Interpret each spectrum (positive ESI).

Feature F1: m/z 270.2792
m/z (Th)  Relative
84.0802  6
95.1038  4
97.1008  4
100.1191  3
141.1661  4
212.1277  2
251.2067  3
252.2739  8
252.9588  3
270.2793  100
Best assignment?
Tentative composition C17H36NO+. RT 8.1 min.

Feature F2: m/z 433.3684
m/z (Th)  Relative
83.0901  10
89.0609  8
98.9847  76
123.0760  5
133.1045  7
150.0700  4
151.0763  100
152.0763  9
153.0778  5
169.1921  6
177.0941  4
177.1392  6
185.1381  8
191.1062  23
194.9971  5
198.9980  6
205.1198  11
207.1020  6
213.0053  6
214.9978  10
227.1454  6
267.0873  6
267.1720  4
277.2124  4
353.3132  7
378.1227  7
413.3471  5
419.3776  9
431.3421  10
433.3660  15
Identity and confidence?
Tentative composition C28H49O3+. RT 7.9 min.

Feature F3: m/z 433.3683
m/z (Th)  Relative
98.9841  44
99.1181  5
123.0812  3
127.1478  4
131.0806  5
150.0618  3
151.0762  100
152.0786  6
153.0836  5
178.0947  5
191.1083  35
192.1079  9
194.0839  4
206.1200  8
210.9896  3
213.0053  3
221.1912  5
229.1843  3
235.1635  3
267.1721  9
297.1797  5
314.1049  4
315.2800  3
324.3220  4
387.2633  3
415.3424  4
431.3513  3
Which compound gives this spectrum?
Tentative composition C28H49O3+. This scan alone may not settle the call. RT 7.9 min.

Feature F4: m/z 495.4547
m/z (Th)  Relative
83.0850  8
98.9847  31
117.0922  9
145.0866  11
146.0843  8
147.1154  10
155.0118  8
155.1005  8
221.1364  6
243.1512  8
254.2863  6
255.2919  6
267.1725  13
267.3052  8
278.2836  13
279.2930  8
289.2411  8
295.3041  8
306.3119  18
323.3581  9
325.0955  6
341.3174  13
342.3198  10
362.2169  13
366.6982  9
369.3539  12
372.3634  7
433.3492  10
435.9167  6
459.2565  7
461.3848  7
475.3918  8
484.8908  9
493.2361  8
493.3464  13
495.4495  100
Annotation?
Low-mass fragments fit 145.0866 C7H13O3+, 83.0850 C6H11+. No confident formula. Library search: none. RT 8.3 min.

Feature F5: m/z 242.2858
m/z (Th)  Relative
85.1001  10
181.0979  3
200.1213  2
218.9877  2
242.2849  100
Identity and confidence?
Tentative composition C16H36N+. This scan alone may not settle the call. Confidence 0.78. RT 8.2 min.
Peak formulas, by exact mass: 85.1001: C6H13+; 242.2849: C16H36N+ precursor

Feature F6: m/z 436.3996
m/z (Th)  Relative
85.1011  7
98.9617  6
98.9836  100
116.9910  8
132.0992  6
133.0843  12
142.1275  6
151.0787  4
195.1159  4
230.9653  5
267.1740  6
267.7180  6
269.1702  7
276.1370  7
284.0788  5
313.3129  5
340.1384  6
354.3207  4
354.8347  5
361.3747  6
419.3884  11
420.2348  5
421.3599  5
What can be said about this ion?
Tentative composition C24H54NO5+. This scan alone may not settle the call. Some main peaks are unassigned, so the spectrum may be mixed. RT 8.0 min.

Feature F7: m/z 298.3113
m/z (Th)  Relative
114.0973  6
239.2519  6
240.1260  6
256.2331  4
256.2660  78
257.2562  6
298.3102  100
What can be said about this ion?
The ion is C19H40NO+. This scan alone may not settle the call. RT 7.9 min.

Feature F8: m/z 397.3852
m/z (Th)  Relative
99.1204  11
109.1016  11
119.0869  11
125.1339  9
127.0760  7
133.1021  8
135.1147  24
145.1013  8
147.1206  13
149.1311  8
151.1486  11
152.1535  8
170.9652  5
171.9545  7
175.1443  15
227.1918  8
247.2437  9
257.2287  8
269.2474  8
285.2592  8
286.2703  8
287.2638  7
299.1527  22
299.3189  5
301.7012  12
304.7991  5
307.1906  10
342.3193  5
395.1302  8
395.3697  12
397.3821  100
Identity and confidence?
The ion is C29H49+. This scan alone may not settle the call. RT 8.3 min.

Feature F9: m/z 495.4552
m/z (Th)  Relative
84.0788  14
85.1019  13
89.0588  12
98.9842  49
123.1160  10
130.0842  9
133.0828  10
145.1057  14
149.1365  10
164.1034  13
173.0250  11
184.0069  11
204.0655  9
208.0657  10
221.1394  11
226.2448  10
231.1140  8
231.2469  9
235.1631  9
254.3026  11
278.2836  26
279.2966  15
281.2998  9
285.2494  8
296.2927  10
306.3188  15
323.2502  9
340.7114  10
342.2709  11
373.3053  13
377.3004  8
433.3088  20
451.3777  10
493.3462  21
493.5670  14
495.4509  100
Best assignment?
Low-mass fragments fit 123.1160 C9H15+, 89.0588 C4H9O2+, 85.1019 C6H13+. Often a marker: 89.0588 (polyethylene glycol unit); isomers are possible. No confident formula. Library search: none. RT 8.2 min.

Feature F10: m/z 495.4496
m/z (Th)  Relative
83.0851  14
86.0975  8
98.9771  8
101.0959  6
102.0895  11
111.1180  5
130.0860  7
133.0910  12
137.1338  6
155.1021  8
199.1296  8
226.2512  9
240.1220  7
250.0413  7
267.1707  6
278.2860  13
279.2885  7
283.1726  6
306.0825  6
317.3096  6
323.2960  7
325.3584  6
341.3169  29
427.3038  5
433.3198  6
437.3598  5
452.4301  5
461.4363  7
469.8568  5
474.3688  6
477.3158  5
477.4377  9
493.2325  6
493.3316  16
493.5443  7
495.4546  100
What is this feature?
Neutral losses: H2O to 477.4377. Low-mass fragments fit 83.0851 C6H11+. No confident formula. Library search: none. RT 8.2 min.

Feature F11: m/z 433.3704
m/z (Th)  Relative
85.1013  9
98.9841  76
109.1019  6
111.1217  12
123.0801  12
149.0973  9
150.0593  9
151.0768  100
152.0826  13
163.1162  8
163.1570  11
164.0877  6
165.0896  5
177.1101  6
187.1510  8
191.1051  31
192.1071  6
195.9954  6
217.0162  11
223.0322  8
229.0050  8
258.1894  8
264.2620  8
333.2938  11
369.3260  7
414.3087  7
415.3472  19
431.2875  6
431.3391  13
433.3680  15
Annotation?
Tentative composition C28H49O3+. This scan alone may not settle the call. RT 7.9 min.

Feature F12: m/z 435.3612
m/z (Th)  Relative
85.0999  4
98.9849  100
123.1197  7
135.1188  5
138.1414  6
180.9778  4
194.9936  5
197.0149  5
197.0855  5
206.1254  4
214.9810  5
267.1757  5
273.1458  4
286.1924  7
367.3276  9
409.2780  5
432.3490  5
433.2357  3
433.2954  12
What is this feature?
[M+H]+ of C24H51O4P; a weak lead is Tris(2-ethylhexyl)phosphate, CCCCC(CC)COP(=O)(OCC(CC)CCCC)OCC(CC)CCCC or something close to it. This scan alone may not settle the call. Confidence 0.55. RT 8.1 min.
Peak formulas, by exact mass: 98.9849: H4O4P+
Candidates for C24H51O4P [M+H]+, with the chance of each: Tris(2-ethylhexyl)phosphate, CCCCC(CC)COP(=O)(OCC(CC)CCCC)OCC(CC)CCCC 0.31; trioctyl phosphate, CCCCCCCCOP(=O)(OCCCCCCCC)OCCCCCCCC 0.04; didodecyl hydrogen phosphate, CCCCCCCCCCCCOP(=O)(O)OCCCCCCCCCCCC 0.03; something else 0.62

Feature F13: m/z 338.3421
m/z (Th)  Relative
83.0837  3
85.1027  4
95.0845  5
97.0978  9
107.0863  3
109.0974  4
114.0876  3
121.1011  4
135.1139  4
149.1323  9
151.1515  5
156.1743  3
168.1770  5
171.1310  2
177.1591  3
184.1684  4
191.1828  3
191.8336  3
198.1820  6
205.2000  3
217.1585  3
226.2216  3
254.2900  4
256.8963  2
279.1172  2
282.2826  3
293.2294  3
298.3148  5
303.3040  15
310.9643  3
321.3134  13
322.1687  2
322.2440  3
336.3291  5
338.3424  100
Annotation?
Likely the lipid FA 22:1 amide (C22H43NO, [M+H]+). RT 8.3 min.

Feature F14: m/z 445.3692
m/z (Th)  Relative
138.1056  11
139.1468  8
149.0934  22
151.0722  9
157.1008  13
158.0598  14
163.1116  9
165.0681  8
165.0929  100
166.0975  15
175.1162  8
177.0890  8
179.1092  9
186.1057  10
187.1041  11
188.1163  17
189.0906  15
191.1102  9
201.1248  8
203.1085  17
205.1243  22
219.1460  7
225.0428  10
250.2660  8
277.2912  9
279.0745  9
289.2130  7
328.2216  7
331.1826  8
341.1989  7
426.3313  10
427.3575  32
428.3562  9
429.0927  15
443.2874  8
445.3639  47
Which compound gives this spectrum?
Tentative composition C29H49O3+. Some main peaks are unassigned, so the spectrum may be mixed. RT 8.1 min.

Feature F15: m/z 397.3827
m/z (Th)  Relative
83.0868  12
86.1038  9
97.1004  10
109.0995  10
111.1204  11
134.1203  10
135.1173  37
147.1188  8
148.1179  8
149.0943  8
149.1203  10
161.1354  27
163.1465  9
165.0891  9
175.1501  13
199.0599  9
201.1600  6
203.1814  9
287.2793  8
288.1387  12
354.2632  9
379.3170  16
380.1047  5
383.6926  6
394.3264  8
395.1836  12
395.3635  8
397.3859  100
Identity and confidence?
Low-mass fragments fit 135.1173 C10H15+, 97.1004 C7H13+. No confident formula. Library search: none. RT 8.3 min.

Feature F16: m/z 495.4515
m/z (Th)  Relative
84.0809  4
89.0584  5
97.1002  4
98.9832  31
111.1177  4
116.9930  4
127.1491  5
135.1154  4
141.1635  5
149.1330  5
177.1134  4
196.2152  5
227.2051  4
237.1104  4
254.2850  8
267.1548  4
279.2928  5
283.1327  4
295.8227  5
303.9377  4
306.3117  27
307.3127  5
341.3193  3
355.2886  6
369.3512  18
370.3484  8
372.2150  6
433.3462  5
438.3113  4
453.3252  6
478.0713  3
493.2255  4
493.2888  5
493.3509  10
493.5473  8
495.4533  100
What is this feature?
Low-mass fragments fit 149.1330 C11H17+, 141.1635 C10H21+, 97.1002 C7H13+, 84.0809 C5H10N+. No confident formula. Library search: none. RT 8.3 min.

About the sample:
Organism or sample type: Homo sapiens
MS platform: maXis
Preparation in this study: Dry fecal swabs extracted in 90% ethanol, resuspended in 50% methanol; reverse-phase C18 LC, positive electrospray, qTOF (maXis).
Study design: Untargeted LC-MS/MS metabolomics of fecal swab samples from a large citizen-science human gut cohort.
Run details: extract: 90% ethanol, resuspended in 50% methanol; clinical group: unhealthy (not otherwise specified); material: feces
Title: AmericanGut3K dataset
